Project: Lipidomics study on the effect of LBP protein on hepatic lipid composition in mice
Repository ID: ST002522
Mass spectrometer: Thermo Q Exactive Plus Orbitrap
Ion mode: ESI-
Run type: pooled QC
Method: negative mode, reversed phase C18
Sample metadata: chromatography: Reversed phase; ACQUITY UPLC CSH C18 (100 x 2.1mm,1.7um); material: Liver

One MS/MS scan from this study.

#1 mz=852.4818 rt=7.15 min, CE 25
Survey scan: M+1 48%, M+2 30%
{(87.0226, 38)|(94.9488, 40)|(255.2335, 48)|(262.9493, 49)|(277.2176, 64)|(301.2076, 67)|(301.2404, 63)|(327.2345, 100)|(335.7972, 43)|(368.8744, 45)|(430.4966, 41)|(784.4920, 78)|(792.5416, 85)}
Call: Best ion formula, uncertain: C48H71NO10P-. The call may need more than this one scan.
